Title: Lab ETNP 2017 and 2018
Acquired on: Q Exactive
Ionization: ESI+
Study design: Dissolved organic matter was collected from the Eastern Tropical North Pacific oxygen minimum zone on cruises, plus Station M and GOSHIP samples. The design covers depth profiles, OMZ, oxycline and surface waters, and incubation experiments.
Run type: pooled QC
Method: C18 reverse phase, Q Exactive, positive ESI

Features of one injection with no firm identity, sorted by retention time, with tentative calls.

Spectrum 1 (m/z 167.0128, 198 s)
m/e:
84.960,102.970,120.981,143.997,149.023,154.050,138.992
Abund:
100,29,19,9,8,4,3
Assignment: Likely inorganic or metal-containing ion.

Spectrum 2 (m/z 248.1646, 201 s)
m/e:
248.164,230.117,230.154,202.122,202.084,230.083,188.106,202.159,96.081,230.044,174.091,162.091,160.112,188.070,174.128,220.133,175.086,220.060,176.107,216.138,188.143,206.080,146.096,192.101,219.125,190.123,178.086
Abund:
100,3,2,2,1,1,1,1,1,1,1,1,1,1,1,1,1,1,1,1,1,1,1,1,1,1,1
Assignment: The ion is C15H22NO2+.
Assigned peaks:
  96.081 = C6H10N+ (loss of C9H12O2)
  146.096 = C10H12N+ (loss of C5H10O2)
  160.112 = C11H14N+ (loss of C4H8O2)
  162.091 = C10H12NO+ (loss of C5H10O)
  174.091 = C11H12NO+ (loss of C4H10O)
  174.128 = C12H16N+ (loss of C3H6O2)
  176.107 = C11H14NO+ (loss of C4H8O)
  178.086 = C10H12NO2+ (loss of C5H10)
  188.143 = C13H18N+ (loss of C2H4O2)
  190.123 = C12H16NO+ (loss of C3H6O)
  202.122 = C13H16NO+ (loss of C2H6O)
  202.159 = C14H20N+ (loss of CH2O2)
  216.138 = C14H18NO+ (loss of CH4O)
  219.125 = C13H17NO2+•
  220.133 = C13H18NO2+ (loss of C2H4)
  230.154 = C15H20NO+ (loss of H2O)
  248.164 = C15H22NO2+ precursor

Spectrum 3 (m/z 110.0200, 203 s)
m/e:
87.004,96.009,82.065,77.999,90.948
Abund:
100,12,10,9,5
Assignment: Probably not a sample metabolite as such: magnesium adduct ion, MgC2H4N3O+. A better scan would help confirm this.

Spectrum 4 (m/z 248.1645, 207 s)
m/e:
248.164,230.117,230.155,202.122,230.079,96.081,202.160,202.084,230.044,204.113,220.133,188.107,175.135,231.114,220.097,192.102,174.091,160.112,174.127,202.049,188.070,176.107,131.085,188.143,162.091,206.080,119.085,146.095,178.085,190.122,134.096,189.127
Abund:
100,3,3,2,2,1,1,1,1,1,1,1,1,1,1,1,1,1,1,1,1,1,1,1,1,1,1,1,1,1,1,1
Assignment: The ion is C15H22NO2+.
Assigned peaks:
  96.081 = C6H10N+ (loss of C9H12O2)
  119.085 = C9H11+ (loss of C6H11NO2)
  131.085 = C10H11+ (loss of C5H11NO2)
  134.096 = C9H12N+ (loss of C6H10O2)
  160.112 = C11H14N+ (loss of C4H8O2)
  162.091 = C10H12NO+ (loss of C5H10O)
  174.091 = C11H12NO+ (loss of C4H10O)
  174.127 = C12H16N+ (loss of C3H6O2)
  175.135 = C12H17N+•
  176.107 = C11H14NO+ (loss of C4H8O)
  178.085 = C10H12NO2+ (loss of C5H10)
  188.107 = C12H14NO+ (loss of C3H8O)
  188.143 = C13H18N+ (loss of C2H4O2)
  189.127 = C13H17O+ (loss of C2H5NO)
  190.122 = C12H16NO+ (loss of C3H6O)
  192.102 = C11H14NO2+ (loss of C4H8)
  202.122 = C13H16NO+ (loss of C2H6O)
  202.160 = C14H20N+ (loss of CH2O2)
  220.133 = C13H18NO2+ (loss of C2H4)
  230.155 = C15H20NO+ (loss of H2O)
  248.164 = C15H22NO2+ precursor
Possible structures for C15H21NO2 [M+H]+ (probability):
  0.07 Meperidine, CCOC(=O)C1(c2ccccc2)CCN(C)CC1
  0.03 CCC12C=C(C#N)C(=O)C(C)(C)C1OC(C)CC2
  0.90 something else

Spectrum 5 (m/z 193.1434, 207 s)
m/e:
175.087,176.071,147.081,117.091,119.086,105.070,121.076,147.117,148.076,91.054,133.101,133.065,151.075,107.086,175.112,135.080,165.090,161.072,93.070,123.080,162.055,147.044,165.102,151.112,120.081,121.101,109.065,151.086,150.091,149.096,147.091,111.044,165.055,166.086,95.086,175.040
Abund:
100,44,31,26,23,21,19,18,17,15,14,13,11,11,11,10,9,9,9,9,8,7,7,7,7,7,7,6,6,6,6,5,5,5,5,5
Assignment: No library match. No formula scored well. By mass alone: 121.076 C7H9N2+, 120.081 C8H10N+, 117.091 C6H13O2+.

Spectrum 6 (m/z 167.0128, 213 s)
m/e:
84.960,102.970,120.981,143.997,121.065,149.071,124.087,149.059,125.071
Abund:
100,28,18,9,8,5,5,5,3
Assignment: Likely inorganic or metal-containing ion.

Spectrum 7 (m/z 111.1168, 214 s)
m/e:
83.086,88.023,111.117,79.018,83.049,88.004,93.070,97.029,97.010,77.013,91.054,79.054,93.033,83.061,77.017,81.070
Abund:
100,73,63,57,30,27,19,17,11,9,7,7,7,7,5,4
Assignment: The ion is C8H15+.

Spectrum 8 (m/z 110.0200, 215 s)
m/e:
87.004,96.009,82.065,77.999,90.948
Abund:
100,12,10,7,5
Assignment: Probably not a sample metabolite as such: magnesium adduct ion, MgC2H4N3O+. A better scan would help confirm this.

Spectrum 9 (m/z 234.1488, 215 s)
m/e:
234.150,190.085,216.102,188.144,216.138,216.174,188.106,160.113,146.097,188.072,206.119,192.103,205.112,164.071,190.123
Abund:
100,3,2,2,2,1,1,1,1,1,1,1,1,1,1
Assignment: The ion is C14H20NO2+.

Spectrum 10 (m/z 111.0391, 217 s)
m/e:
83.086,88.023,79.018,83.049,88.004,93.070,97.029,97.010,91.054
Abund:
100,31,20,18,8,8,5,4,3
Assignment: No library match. No formula scored well.

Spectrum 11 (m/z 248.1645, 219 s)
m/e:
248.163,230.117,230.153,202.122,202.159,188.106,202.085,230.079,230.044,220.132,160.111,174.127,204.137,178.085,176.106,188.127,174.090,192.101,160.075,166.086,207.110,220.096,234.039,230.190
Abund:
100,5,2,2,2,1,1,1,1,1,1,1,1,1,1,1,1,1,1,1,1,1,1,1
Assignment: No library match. No formula scored well. Neutral losses: H2O to 230.153, C2H4 to 220.132, CH2O2 to 202.159, C2H6O to 202.122.

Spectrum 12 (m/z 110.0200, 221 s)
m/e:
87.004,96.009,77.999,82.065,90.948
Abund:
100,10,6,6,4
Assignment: Probably not a sample metabolite as such: magnesium adduct ion, MgC2H4N3O+. A better scan would help confirm this.

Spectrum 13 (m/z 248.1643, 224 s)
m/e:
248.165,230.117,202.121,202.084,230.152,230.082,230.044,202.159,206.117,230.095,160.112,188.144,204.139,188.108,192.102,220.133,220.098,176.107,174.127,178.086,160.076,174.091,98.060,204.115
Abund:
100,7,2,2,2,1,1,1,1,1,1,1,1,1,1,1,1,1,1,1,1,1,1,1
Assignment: The ion is C15H22NO2+.

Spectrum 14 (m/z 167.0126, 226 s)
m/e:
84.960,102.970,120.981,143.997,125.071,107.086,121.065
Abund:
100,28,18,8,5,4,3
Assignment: Likely inorganic or metal-containing ion.

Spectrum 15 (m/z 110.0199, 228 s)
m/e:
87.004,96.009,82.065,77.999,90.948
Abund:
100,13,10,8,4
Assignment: Probably not a sample metabolite as such: magnesium adduct ion, MgC2H4N3O+. A better scan would help confirm this.

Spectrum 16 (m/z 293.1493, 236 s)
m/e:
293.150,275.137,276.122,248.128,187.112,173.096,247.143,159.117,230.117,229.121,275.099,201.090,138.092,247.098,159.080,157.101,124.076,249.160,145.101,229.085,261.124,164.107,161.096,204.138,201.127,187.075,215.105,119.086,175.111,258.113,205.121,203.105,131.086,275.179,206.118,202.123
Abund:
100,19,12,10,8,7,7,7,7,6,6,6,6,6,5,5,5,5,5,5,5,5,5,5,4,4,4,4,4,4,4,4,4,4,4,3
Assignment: Ion C15H21N2O4+, likely [M+H]+ of C15H20N2O4; structure open.
Assigned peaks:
  119.086 = C9H11+ (loss of C6H10N2O4)
  124.076 = C7H10NO+ (loss of C8H11NO3)
  131.086 = C10H11+ (loss of C5H10N2O4)
  138.092 = C8H12NO+ (loss of C7H9NO3)
  145.101 = C11H13+ (loss of C4H8N2O4)
  157.101 = C12H13+ (loss of C3H8N2O4)
  159.080 = C11H11O+ (loss of C4H10N2O3)
  159.117 = C12H15+ (loss of C3H6N2O4)
  161.096 = C11H13O+ (loss of C4H8N2O3)
  164.107 = C10H14NO+ (loss of C5H7NO3)
  173.096 = C12H13O+ (loss of C3H8N2O3)
  175.111 = C12H15O+ (loss of C3H6N2O3)
  187.075 = C12H11O2+ (loss of C3H10N2O2)
  187.112 = C13H15O+ (loss of C2H6N2O3)
  201.090 = C13H13O2+ (loss of C2H8N2O2)
  201.127 = C14H17O+ (loss of CH4N2O3)
  202.123 = C13H16NO+ (loss of C2H5NO3)
  204.138 = C13H18NO+ (loss of C2H3NO3)
  206.118 = C12H16NO2+ (loss of C3H5NO2)
  230.117 = C14H16NO2+ (loss of CH5NO2)
  248.128 = C14H18NO3+ (loss of CH3NO)
  249.160 = C14H21N2O2+ (loss of CO2)
  258.113 = C15H16NO3+ (loss of H2O + NH3)
  261.124 = C14H17N2O3+ (loss of CH4O)
  276.122 = C15H18NO4+ (loss of NH3)
  293.150 = C15H21N2O4+ precursor
Possible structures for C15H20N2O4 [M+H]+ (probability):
  0.25 Bripiodionen, CC(C)C1OC(=C2C(=O)C(CC(N)=O)N=C2O)C=CC1C
  0.15 Epiderstatin, CC1CC(C)C(O)=NC1=CC(=O)CC1CC(=O)N=C(O)C1
  0.60 something else
